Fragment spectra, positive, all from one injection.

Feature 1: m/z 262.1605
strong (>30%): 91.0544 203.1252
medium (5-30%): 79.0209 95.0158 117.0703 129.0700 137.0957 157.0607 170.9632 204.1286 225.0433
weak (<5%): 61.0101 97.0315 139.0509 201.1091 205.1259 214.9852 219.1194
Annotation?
By mass alone: 129.0700 C10H9+, 117.0703 C9H9+, 91.0544 C7H7+. Commonly read as 91.0544 (benzyl or tropylium), though other structures fit. RT 420 s.

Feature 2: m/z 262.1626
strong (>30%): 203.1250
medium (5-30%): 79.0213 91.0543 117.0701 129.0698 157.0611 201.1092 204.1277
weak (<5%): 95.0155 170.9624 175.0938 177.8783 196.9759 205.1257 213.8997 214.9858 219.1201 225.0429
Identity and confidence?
By mass alone: 129.0698 C10H9+, 117.0701 C9H9+, 91.0543 C7H7+. Commonly read as 91.0543 (benzyl or tropylium), though other structures fit. RT 432 s.

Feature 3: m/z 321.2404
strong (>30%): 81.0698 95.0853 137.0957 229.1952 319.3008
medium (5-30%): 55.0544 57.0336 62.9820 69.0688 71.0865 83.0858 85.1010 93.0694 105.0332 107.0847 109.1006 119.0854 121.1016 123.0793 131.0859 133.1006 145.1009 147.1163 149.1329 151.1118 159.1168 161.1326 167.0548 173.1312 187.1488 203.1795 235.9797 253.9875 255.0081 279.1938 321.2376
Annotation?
Composition C20H33O3+; not identified further. (p = 1.00). RT 483 s.
Peak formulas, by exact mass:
  55.0544 C4H7+
  57.0336 C3H5O+
  71.0865 C5H11+
  81.0698 C6H9+
  83.0858 C6H11+
  85.1010 C6H13+
  93.0694 C7H9+
  95.0853 C7H11+
  105.0332 C7H5O+
  107.0847 C8H11+
  109.1006 C8H13+
  119.0854 C9H11+
  121.1016 C9H13+
  131.0859 C10H11+
  133.1006 C10H13+
  137.0957 C9H13O+
  145.1009 C11H13+
  147.1163 C11H15+
  149.1329 C11H17+
  151.1118 C10H15O+
  159.1168 C12H15+
  161.1326 C12H17+
  187.1488 C14H19+
  203.1795 C15H23+
  229.1952 C17H25+ (C3H8O3 lost)

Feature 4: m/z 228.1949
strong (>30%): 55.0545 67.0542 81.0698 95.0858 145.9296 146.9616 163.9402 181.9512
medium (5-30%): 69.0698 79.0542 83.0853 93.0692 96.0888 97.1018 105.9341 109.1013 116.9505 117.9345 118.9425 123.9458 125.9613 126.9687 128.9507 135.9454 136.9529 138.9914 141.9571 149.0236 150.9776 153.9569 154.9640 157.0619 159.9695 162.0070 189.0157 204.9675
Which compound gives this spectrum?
Likely formula C13H22O2 ([M+NH4]+, ion C13H26NO2+). Much of the strong signal is not assigned to this ion. RT 442 s.

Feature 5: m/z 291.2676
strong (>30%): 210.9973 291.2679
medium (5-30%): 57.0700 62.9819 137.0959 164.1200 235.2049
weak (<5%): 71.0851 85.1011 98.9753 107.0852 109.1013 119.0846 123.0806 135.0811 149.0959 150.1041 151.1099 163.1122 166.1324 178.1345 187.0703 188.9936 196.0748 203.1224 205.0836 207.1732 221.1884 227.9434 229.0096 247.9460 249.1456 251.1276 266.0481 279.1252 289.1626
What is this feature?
Ion formula probably C20H35O+. This scan alone may not settle the call. (p = 0.64). RT 448 s.
Peak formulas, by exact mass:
  57.0700 C4H9+
  71.0851 C5H11+
  85.1011 C6H13+
  107.0852 C8H11+
  109.1013 C8H13+
  119.0846 C9H11+
  123.0806 C8H11O+
  135.0811 C9H11O+
  137.0959 C9H13O+
  149.0959 C10H13O+
  150.1041 C10H14O+•
  163.1122 C11H15O+
  164.1200 C11H16O+•
  178.1345 C12H18O+•
  207.1732 C14H23O+ (C6H12 lost)
  235.2049 C16H27O+ (C4H8 lost)
  291.2679 C20H35O+ precursor

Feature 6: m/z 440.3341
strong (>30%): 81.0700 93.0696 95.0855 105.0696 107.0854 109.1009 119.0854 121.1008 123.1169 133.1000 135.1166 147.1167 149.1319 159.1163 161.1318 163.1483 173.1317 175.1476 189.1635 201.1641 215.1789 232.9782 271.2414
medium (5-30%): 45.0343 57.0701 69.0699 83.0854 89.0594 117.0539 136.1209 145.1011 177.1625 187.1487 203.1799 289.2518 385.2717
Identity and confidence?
Ion formula probably C25H46NO5+. This scan alone may not settle the call. (p = 0.72). RT 542 s.
Peak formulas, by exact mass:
  45.0343 C2H5O+
  57.0701 C4H9+
  69.0699 C5H9+
  81.0700 C6H9+
  83.0854 C6H11+
  93.0696 C7H9+
  95.0855 C7H11+
  105.0696 C8H9+
  107.0854 C8H11+
  109.1009 C8H13+
  117.0539 C5H9O3+
  119.0854 C9H11+
  121.1008 C9H13+
  123.1169 C9H15+
  135.1166 C10H15+
  145.1011 C11H13+
  147.1167 C11H15+
  149.1319 C11H17+
  159.1163 C12H15+
  161.1318 C12H17+
  163.1483 C12H19+
  173.1317 C13H17+
  175.1476 C13H19+
  187.1487 C14H19+
  189.1635 C14H21+
  201.1641 C15H21+
  203.1799 C15H23+
  215.1789 C16H23+
  289.2518 C20H33O+

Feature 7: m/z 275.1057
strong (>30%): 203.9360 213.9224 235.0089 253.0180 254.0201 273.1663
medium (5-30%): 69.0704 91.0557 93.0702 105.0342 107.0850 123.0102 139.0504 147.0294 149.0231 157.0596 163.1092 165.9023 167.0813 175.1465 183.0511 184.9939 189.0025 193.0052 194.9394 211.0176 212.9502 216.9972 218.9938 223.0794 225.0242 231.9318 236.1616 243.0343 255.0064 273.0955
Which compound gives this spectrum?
Ion formula probably C14H20NaO2S+. This ion alone may not settle the call. Much of the strong signal is not assigned to this ion. RT 412 s.

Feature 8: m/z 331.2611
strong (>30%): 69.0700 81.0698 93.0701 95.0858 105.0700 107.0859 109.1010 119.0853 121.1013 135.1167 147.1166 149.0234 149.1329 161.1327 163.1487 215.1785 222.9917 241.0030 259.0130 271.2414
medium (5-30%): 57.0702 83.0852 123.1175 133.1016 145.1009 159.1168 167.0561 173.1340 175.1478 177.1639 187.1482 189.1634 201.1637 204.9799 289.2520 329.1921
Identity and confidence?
Composition C22H35O2+; not identified further. (p = 0.99). RT 543 s.
Peak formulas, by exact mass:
  57.0702 C4H9+
  69.0700 C5H9+
  81.0698 C6H9+
  83.0852 C6H11+
  93.0701 C7H9+
  95.0858 C7H11+
  105.0700 C8H9+
  107.0859 C8H11+
  109.1010 C8H13+
  119.0853 C9H11+
  121.1013 C9H13+
  123.1175 C9H15+
  133.1016 C10H13+
  135.1167 C10H15+
  145.1009 C11H13+
  147.1166 C11H15+
  149.1329 C11H17+
  159.1168 C12H15+
  161.1327 C12H17+
  163.1487 C12H19+
  175.1478 C13H19+
  177.1639 C13H21+
  187.1482 C14H19+
  189.1634 C14H21+
  201.1637 C15H21+
  215.1785 C16H23+
  271.2414 C20H31+ (C2H4O2 lost)
  289.2520 C20H33O+ (C2H2O lost)

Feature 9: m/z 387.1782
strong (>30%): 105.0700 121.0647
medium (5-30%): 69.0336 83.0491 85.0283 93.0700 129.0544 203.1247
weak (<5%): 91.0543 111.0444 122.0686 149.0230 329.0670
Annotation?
Likely formula C22H26O6 ([M+H]+, ion C22H27O6+). (p = 0.73). RT 466 s.
Ranked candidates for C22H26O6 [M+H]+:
  Cc1ccc(C2OC3COC(c4ccc(C)cc4)OC3C(C(O)CO)O2)cc1, p=0.34
  Cc1ccccc1C1(C)OC2COC(c3ccccc3)OC2C(C(O)CO)O1, p=0.11
  Cc1ccc(C2OCC(C(O)C(O)C3COC(c4ccc(C)cc4)O3)O2)cc1, p=0.06
  CC1(c2ccccc2)OC2COC(C)(c3ccccc3)OC2C(C(O)CO)O1, p=0.05
  Cc1ccc(C2OCC(C3OC(c4ccc(C)cc4)OC3C(O)CO)O2)cc1, p=0.04
  other, p=0.40
Peak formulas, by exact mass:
  69.0336 C4H5O+
  83.0491 C5H7O+
  85.0283 C4H5O2+
  93.0700 C7H9+
  105.0700 C8H9+
  121.0647 C8H9O+
  129.0544 C6H9O3+
  149.0230 C8H5O3+

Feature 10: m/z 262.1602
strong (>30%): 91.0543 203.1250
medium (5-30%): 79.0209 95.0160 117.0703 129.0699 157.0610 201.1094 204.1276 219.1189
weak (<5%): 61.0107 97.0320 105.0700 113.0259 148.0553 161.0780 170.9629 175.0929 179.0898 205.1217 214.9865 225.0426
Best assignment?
By mass alone: 129.0699 C10H9+, 117.0703 C9H9+, 91.0543 C7H7+. Commonly read as 91.0543 (benzyl or tropylium), though other structures fit. RT 428 s.

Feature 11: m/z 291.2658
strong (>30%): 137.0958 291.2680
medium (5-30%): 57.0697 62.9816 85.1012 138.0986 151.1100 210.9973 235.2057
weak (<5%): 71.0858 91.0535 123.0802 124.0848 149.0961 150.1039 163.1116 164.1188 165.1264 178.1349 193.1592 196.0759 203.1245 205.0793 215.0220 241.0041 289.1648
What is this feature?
Ion formula probably C20H35O+. This scan alone may not settle the call. (p = 0.76). RT 450 s.
Peak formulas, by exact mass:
  57.0697 C4H9+
  71.0858 C5H11+
  85.1012 C6H13+
  91.0535 C7H7+
  123.0802 C8H11O+
  137.0958 C9H13O+
  163.1116 C11H15O+
  165.1264 C11H17O+
  193.1592 C13H21O+ (C7H14 lost)
  235.2057 C16H27O+ (C4H8 lost)
  291.2680 C20H35O+ precursor

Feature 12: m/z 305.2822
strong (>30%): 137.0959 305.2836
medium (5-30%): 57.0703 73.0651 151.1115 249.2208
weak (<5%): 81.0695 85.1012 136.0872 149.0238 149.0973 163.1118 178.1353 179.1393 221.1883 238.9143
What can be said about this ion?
Likely formula C21H36O ([M+H]+, ion C21H37O+). (p = 0.76). RT 461 s.
Peak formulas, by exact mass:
  57.0703 C4H9+
  73.0651 C4H9O+
  81.0695 C6H9+
  137.0959 C9H13O+
  151.1115 C10H15O+
  163.1118 C11H15O+
  249.2208 C17H29O+ (C4H8 lost)
  305.2836 C21H37O+ precursor

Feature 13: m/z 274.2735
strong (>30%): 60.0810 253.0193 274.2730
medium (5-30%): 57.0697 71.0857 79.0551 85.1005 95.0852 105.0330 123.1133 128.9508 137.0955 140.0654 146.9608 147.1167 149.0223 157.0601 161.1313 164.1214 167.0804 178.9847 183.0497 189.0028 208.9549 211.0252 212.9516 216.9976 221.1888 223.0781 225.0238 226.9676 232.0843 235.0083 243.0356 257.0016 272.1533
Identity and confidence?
Ion formula probably C16H36NO2+. This scan alone may not settle the call. RT 436 s.

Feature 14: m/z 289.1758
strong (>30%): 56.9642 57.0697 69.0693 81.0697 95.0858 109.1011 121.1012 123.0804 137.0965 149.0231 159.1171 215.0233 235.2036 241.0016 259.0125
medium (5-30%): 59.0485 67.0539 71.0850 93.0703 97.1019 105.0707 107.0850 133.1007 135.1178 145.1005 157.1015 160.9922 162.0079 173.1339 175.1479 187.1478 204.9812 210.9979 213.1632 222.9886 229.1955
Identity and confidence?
Likely formula C16H26O3 ([M+Na]+, ion C16H26NaO3+). This scan alone may not settle the call. (p = 0.84). RT 519 s.
Peak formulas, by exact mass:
  57.0697 C4H9+
  59.0485 C3H7O+
  67.0539 C5H7+
  69.0693 C5H9+
  71.0850 C5H11+
  81.0697 C6H9+
  93.0703 C7H9+
  95.0858 C7H11+
  97.1019 C7H13+
  105.0707 C8H9+
  107.0850 C8H11+
  109.1011 C8H13+
  121.1012 C9H13+
  123.0804 C8H11O+
  133.1007 C10H13+
  135.1178 C10H15+
  137.0965 C9H13O+
  145.1005 C11H13+
  157.1015 C12H13+
  159.1171 C12H15+
  175.1479 C13H19+
  187.1478 C14H19+
  213.1632 C16H21+ (H5NaO3 lost)

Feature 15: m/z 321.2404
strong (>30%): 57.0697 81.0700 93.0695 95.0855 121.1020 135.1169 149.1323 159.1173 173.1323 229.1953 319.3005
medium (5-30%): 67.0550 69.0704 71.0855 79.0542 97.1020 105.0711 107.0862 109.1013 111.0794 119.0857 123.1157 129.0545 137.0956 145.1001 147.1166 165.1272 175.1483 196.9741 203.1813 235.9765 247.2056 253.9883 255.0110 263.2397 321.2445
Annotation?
Composition C20H33O3+; not identified further. (p = 1.00). RT 485 s.
Peak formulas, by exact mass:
  57.0697 C4H9+
  67.0550 C5H7+
  69.0704 C5H9+
  71.0855 C5H11+
  79.0542 C6H7+
  81.0700 C6H9+
  93.0695 C7H9+
  95.0855 C7H11+
  97.1020 C7H13+
  107.0862 C8H11+
  109.1013 C8H13+
  119.0857 C9H11+
  121.1020 C9H13+
  129.0545 C6H9O3+
  135.1169 C10H15+
  137.0956 C9H13O+
  147.1166 C11H15+
  149.1323 C11H17+
  159.1173 C12H15+
  165.1272 C11H17O+
  173.1323 C13H17+
  175.1483 C13H19+
  229.1953 C17H25+ (C3H8O3 lost)
  247.2056 C17H27O+ (C3H6O2 lost)
  321.2445 C20H33O3+ precursor

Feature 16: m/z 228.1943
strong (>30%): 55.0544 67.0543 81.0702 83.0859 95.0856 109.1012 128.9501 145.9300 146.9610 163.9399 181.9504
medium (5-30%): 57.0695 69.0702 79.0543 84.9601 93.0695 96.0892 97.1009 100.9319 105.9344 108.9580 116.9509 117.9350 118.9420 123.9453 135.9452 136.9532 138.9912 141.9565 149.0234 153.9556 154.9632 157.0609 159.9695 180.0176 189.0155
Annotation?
Likely formula C13H22O2 ([M+NH4]+, ion C13H26NO2+). Much of the strong signal is not assigned to this ion. RT 440 s.

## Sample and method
Organism or sample type: Taonia atomaria
MS platform: LCMS-qTOF
Preparation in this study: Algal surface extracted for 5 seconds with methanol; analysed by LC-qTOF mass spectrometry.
Extract: methanol, 5 s surface rinse
Material: algal surface extract
Title: Taonia atomaria COHESION project surface extract
